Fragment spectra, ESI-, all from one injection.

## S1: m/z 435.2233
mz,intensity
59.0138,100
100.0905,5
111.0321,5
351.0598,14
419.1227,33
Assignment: Best ion formula, uncertain: C20H35O10-. A better scan would help confirm this. Confidence 0.81. The spectrum may be mixed. Retention 174 s. Collision energy 30.

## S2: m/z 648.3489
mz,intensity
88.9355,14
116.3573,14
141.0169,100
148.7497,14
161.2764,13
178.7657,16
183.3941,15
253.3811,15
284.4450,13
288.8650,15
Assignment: Best ion formula, uncertain: C29H56NNaO11P-. Another ion of the same compound would help confirm this. Some main peaks are unassigned, so the spectrum may be mixed. Retention 175 s. Collision energy 30.

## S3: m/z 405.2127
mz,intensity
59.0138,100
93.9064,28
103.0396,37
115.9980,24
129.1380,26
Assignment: Best ion formula, uncertain: C19H33O9-. Confidence 0.54. The spectrum may be mixed. Retention 177 s. Collision energy 30.

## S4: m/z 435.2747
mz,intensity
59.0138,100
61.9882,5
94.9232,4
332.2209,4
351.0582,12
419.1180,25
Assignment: Best ion formula, uncertain: C25H39O6-. A better scan would help confirm this. Confidence 0.88. The spectrum may be mixed. Retention 175 s. Collision energy 30.

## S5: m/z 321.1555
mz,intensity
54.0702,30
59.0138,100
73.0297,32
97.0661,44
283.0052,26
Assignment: Fragment formulas: 97.0661 C6H9O-, 73.0297 C3H5O2-, 59.0138 C2H3O2-. Best ion formula, uncertain: C14H25O8-. Confidence 0.75. Retention 173 s. Collision energy 30.

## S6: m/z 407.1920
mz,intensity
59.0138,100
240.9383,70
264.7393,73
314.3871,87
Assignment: Best ion formula, uncertain: C18H31O10-. Some main peaks are unassigned, so the spectrum may be mixed. Retention 176 s. Collision energy 30.

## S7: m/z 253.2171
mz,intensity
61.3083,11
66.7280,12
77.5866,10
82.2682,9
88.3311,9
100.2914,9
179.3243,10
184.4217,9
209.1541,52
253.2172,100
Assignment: Ion formula C16H29O2-; adduct and structure open. A better scan would help confirm this. The spectrum may be mixed. Retention 174 s. Collision energy 30.

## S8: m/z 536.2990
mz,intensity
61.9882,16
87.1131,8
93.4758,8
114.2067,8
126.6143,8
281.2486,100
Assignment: Best ion formula, uncertain: C25H47NO9P-. Confidence 0.62. Retention 175 s. Collision energy 30.

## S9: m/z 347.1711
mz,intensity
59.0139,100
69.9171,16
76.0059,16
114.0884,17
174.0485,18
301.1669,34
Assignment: Best ion formula, uncertain: C16H27O8-. Retention 174 s. Collision energy 30.

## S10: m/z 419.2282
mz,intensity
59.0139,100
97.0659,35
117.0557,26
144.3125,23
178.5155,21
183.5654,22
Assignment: Ion formula C20H35O9-; adduct and structure open. Confidence 0.91. The spectrum may be mixed. Retention 176 s. Collision energy 30.

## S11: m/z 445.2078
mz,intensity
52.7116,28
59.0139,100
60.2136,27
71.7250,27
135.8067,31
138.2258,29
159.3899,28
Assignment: Best ion formula, uncertain: C21H33O10-. A better scan would help confirm this. Some main peaks are unassigned, so the spectrum may be mixed. Retention 173 s. Collision energy 30.

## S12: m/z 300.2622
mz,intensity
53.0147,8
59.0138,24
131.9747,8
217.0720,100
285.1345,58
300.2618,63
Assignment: Unknown. Retention 172 s. Collision energy 30.

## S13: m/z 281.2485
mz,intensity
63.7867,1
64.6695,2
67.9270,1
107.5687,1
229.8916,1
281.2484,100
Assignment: Ion formula C18H33O2-; adduct and structure open. A better scan would help confirm this. Retention 176 s. Collision energy 30.

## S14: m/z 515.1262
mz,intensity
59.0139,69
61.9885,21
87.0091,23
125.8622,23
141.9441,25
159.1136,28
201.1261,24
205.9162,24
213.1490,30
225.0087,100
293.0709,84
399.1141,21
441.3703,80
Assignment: No annotation. The spectrum may be mixed. Retention 176 s. Collision energy 30.

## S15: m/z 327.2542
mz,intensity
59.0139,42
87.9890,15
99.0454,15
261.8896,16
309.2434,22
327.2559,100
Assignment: Best ion formula, uncertain: C19H35O4-. Confidence 0.90. The spectrum may be mixed. Retention 174 s. Collision energy 30.

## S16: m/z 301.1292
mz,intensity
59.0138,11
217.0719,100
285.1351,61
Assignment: Best ion formula, uncertain: C14H21O7-. A better scan would help confirm this. Confidence 0.73. The spectrum may be mixed. Retention 175 s. Collision energy 30.

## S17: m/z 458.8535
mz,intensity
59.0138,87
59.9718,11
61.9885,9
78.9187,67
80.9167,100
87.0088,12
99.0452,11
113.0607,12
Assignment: Unknown. The spectrum may be mixed. Retention 175 s. Collision energy 30.

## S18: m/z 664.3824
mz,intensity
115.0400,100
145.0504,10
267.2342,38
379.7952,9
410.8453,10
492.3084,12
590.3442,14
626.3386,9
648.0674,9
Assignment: Fragment formulas: 492.3084 C24H47NO7P-, 145.0504 C6H9O4-, 115.0400 C5H7O3-. Likely the lipid PC 22:2;O (C30H56NO9P, [M+CH3COO]-). Confidence 0.71. Retention 177 s. Collision energy 30.

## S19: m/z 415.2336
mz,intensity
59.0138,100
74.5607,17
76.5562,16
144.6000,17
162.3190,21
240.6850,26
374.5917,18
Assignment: Ion formula C21H35O8-; adduct and structure open. A better scan would help confirm this. Some main peaks are unassigned, so the spectrum may be mixed. The spectrum may be mixed. Retention 176 s. Collision energy 30.

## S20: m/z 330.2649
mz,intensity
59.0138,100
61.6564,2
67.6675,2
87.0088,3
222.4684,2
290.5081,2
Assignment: Ion formula C18H36NO4-; adduct and structure open. A better scan would help confirm this. Confidence 0.96. Retention 173 s. Collision energy 30.

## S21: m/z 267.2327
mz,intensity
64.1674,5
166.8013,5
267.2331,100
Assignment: Best ion formula, uncertain: C17H31O2-. A better scan would help confirm this. Retention 177 s. Collision energy 30.

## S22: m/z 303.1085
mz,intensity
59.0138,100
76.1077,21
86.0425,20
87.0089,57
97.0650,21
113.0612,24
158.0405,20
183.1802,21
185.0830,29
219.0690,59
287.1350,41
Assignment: Best ion formula, uncertain: C13H19O8-. A better scan would help confirm this. The spectrum may be mixed. Retention 173 s. Collision energy 30.

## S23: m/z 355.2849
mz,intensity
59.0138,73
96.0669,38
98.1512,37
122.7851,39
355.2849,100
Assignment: Ion formula C21H39O4-; adduct and structure open. A better scan would help confirm this. The spectrum may be mixed. Retention 177 s. Collision energy 30.

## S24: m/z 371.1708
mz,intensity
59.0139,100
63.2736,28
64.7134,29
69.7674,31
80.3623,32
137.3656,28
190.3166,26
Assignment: Ion formula C18H27O8-; adduct and structure open. A better scan would help confirm this. Some main peaks are unassigned, so the spectrum may be mixed. The spectrum may be mixed. Retention 174 s. Collision energy 30.

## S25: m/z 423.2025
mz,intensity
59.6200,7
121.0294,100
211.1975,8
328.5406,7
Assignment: Best ion formula, uncertain: C22H31O8-. A better scan would help confirm this. Confidence 0.89. Retention 176 s. Collision energy 30.

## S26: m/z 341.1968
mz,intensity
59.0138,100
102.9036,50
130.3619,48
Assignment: Best ion formula, uncertain: C18H29O6-. A better scan would help confirm this. Confidence 0.86. The spectrum may be mixed. Retention 174 s. Collision energy 30.

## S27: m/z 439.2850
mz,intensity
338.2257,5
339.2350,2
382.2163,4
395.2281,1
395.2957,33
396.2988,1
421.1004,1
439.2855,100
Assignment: C28H39O4-; most likely C28H40O4 as [M-H]-. No structure assigned. Confidence 0.89. Retention 173 s. Collision energy 30.

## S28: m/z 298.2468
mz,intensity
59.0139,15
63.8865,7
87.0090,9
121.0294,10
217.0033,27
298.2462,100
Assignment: Ion formula C18H33O3-; adduct and structure open. The selected precursor is its M+1 isotope peak. Retention 172 s. Collision energy 30.

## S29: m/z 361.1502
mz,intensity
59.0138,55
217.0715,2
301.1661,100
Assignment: Best ion formula, uncertain: C16H25O9-. Another ion of the same compound would help confirm this. Confidence 0.79. The spectrum may be mixed. Retention 173 s. Collision energy 30.

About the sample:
Organism: Caenorhabditis elegans
Acquired on: Thermo Orbitrap ID-X Tribrid
Study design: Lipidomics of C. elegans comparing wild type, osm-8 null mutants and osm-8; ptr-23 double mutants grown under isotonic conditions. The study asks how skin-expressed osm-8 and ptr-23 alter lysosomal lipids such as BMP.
Sample: method: negative mode lipidomics, C18; medium: NGM plates with OP50, 51 mM NaCl; material: whole worms (day 1 adults); genotype: osm-8(dr170) ptr-23(dr180) double mutant; time: day 1 adult
Dataset: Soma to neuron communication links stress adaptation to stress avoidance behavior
